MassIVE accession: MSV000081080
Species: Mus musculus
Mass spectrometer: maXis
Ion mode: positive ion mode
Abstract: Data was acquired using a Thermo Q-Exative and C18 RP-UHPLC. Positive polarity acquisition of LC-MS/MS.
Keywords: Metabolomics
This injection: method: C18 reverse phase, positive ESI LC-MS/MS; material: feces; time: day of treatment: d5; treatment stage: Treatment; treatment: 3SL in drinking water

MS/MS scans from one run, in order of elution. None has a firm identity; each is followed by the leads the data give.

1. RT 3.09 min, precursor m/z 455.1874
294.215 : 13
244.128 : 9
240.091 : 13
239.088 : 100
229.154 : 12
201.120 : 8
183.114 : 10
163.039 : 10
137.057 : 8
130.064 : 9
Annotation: Unknown.

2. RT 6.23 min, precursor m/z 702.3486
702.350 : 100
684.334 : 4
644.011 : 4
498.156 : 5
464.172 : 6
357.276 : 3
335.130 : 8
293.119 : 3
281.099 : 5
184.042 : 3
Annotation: Formula candidates: C37H52NO12+, score 0.61; C32H57NNaO12S+, score 0.08. If right, neutral C37H51NO12, [M+H]+. Under C37H52NO12+: fragments: 684.334 C37H50NO11+, 498.156 C22H28NO12+, 464.172 C19H30NO12+, 357.276 C24H37O2+, 335.130 C14H23O9+, 281.099 C14H17O6+. Neutral losses: H2O to 684.334.

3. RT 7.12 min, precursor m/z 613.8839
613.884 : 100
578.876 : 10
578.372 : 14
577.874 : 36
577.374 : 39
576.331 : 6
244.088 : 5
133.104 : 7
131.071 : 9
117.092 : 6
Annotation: Small ions: 117.092 C6H13O2+.

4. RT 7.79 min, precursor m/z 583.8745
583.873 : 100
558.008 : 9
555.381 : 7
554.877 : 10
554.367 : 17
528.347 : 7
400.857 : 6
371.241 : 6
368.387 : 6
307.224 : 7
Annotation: No annotation.

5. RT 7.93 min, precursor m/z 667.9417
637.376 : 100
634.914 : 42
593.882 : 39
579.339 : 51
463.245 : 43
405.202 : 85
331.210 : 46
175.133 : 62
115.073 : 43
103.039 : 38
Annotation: Small ions: 103.039 C4H7O3+.
